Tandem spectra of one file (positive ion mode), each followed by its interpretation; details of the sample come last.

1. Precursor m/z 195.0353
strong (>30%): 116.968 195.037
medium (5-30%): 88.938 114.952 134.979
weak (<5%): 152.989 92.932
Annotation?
Likely inorganic or metal-containing ion. Estimated probability 0.80. Retention time: 263 s.

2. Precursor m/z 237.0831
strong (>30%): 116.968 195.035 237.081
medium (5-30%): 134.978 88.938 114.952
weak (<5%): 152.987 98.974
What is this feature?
Probably not a sample metabolite as such: calcium adduct ion, CaC8H21O3S+. Estimated probability 0.93. Retention time: 264 s.

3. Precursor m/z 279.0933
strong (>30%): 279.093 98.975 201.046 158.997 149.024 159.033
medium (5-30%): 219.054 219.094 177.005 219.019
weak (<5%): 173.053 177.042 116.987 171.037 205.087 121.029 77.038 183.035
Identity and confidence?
The ion is C18H16OP+. Much of the strong signal is not assigned to this ion. Retention time: 264 s.

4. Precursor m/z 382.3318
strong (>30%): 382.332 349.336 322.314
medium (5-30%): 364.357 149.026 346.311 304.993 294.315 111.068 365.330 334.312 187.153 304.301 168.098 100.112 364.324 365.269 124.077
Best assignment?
Tentative composition C23H44NO3+. Retention time: 264 s.

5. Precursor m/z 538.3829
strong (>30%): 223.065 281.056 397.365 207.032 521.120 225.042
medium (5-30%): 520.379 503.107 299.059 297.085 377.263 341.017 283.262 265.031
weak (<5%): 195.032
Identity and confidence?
The ion is C27H57NO7P+. Retention time: 265 s.

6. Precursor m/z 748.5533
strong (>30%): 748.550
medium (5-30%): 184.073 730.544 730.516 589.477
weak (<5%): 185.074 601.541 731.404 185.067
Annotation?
Neutral losses: H2O to 730.544. Tentative formulas, best first: C40H79NO9P+, score 0.49. Retention time: 265 s.

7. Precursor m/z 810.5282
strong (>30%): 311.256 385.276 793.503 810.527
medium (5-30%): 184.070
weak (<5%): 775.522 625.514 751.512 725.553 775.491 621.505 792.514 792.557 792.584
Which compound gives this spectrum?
The ion is C44H77NO10P+. Likely class: Glycerophospholipids. Estimated probability 0.99. Retention time: 265 s.
Fragment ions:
385.276 C25H37O3+
793.503 C44H74O10P+
810.527 C44H77NO10P+ (precursor)

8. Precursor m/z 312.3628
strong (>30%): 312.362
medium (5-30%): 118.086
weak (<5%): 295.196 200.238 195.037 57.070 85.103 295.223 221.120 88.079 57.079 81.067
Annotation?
Tentative composition C21H46N+. Retention time: 268 s.

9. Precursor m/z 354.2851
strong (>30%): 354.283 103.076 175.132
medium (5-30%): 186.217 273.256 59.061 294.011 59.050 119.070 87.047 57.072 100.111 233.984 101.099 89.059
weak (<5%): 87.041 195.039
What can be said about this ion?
Likely formula C17H36O6 ([M+NH4]+, ion C17H40NO6+). Likely class: Organooxygen compounds. Estimated probability 0.80. Retention time: 269 s.
Candidates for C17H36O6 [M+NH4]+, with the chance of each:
CCCCOCCOCCOCOCCOCCOCCCC: 0.35
other: 0.65
Fragment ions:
59.050 C3H7O+
89.059 C4H9O2+
103.076 C5H11O2+
119.070 C5H11O3+
175.132 C9H19O3+
354.283 C17H40NO6+ (precursor)

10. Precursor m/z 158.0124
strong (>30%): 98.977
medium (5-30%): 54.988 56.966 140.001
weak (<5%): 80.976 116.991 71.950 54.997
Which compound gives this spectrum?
Likely inorganic or metal-containing ion. Estimated probability 0.80. Retention time: 273 s.

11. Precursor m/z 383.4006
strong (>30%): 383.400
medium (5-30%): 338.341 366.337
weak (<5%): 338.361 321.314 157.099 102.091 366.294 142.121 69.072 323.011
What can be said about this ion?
Tentative composition C24H51N2O+. Retention time: 274 s.

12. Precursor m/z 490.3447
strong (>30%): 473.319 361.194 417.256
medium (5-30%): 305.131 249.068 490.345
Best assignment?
Tentative composition C29H49NO3P+. Estimated probability 0.78. Retention time: 282 s.
Candidates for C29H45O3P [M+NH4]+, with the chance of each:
bis(2,4-ditert-butylphenyl) methyl phosphite, COP(Oc1ccc(C(C)(C)C)cc1C(C)(C)C)Oc1ccc(C(C)(C)C)cc1C(C)(C)C: 0.30
CC(C)(C)c1ccc(OP(C)(=O)Oc2ccc(C(C)(C)C)cc2C(C)(C)C)c(C(C)(C)C)c1: 0.11
other: 0.59
Fragment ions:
249.068 C13H14O3P+
305.131 C17H22O3P+
361.194 C21H30O3P+
417.256 C25H38O3P+
473.319 C29H46O3P+
490.345 C29H49NO3P+ (precursor)

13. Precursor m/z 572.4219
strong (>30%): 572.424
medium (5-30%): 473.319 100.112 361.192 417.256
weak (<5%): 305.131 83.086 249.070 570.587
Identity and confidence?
Low-mass fragments fit 100.112 C6H14N+, 83.086 C6H11+. Tentative formulas, best first: C35H59NO3P+, score 0.10. Retention time: 284 s.

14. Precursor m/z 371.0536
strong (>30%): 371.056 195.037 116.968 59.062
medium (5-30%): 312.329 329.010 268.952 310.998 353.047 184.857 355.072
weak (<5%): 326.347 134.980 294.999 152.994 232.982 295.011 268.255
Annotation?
Likely metal adduct ion. This scan alone may not settle the call. Estimated probability 0.74. Retention time: 284 s.

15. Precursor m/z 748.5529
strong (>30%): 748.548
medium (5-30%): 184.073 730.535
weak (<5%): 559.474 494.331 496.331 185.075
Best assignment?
Tentative composition C40H79NO9P+. Estimated probability 0.65. Retention time: 289 s.
Fragment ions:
184.073 C5H15NO4P+
730.535 C40H77NO8P+
748.548 C40H79NO9P+ (precursor)

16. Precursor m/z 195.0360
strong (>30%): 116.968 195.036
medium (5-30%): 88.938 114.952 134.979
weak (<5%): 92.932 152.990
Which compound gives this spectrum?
Likely inorganic or metal-containing ion. Estimated probability 0.80. Retention time: 289 s.

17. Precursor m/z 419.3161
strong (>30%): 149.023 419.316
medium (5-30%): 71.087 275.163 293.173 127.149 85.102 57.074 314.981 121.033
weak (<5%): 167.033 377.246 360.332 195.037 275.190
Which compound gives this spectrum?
Likely formula C26H42O4 ([M+H]+, ion C26H43O4+). Likely class: Benzene and substituted derivatives. This scan alone may not settle the call. Estimated probability 0.91. Retention time: 290 s.
Candidates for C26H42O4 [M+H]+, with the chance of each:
Diisononyl phthalate, CC(C)CCCCCCOC(=O)c1ccccc1C(=O)OCCCCCCC(C)C: 0.30
Bis(3,5,5-trimethylhexyl) phthalate, CC(CCOC(=O)c1ccccc1C(=O)OCCC(C)CC(C)(C)C)CC(C)(C)C: 0.08
Dinonyl phthalate, CCCCCCCCCOC(=O)c1ccccc1C(=O)OCCCCCCCCC: 0.05
other: 0.57
Fragment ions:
85.102 C6H13+
127.149 C9H19+
149.023 C8H5O3+
275.163 C17H23O3+
419.316 C26H43O4+ (precursor)

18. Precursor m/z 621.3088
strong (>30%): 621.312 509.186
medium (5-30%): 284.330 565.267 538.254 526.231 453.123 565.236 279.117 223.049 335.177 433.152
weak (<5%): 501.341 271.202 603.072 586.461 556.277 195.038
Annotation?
The ion is C33H51O7P2+. This scan alone may not settle the call. Retention time: 290 s.

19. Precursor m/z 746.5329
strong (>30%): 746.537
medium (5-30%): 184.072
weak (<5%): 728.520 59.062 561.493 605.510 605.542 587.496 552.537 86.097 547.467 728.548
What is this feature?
Tentative composition C40H77NO9P+. Retention time: 291 s.

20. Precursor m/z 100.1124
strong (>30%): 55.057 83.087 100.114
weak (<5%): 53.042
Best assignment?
The ion is C6H14N+. Retention time: 292 s.

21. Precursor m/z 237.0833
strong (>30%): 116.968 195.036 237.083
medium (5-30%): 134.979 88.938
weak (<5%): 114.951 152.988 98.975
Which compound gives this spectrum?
Probably not a sample metabolite as such: calcium adduct ion, CaC8H21O3S+. Estimated probability 0.93. Retention time: 292 s.

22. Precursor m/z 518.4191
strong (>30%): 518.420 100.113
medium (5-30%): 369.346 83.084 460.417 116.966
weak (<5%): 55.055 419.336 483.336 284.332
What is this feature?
Low-mass fragments fit 100.113 C6H14N+, 55.055 C4H7+. Retention time: 293 s.

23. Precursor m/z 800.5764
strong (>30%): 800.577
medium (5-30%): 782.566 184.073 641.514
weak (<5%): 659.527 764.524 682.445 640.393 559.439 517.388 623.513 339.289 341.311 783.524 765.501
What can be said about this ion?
Tentatively the lipid PC 36:3;O (C44H82NO9P, [M+H]+). Estimated probability 0.57. Retention time: 296 s.
Fragment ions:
184.073 C5H15NO4P+
339.289 C21H39O3+
517.388 C32H53O5+
559.439 C35H59O5+
659.527 C41H71O6+
782.566 C44H81NO8P+
800.577 C44H83NO9P+ (precursor)

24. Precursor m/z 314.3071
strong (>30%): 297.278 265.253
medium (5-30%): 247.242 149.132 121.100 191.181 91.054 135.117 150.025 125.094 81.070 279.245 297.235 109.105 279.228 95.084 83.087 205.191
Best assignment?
Tentative formulas, best first: C19H40NO2+, score 0.70. If right, neutral C19H39NO2, [M+H]+. Assuming C19H40NO2+: main product ions: 297.278 C19H37O2+, 265.253 C18H33O+, 247.242 C18H31+, 149.132 C11H17+, 135.117 C10H15+, 91.054 C7H7+, 81.070 C6H9+. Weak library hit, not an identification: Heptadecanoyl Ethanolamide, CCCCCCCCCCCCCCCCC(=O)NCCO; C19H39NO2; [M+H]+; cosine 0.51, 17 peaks. Retention time: 297 s.

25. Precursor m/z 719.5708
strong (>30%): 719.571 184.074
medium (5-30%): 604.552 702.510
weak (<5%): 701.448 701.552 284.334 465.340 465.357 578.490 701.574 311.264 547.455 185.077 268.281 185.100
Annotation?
Likely formula C39H79N2O7P ([M+H]+, ion C39H80N2O7P+). Estimated probability 0.89. Retention time: 299 s.
Fragment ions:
184.074 C5H15NO4P+
578.490 C32H69NO5P+
719.571 C39H80N2O7P+ (precursor)

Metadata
Organism or sample type: Homo sapiens
Run details: method: positive mode QTOF; material: cultured liver cells; strain: Huh-7
Dataset: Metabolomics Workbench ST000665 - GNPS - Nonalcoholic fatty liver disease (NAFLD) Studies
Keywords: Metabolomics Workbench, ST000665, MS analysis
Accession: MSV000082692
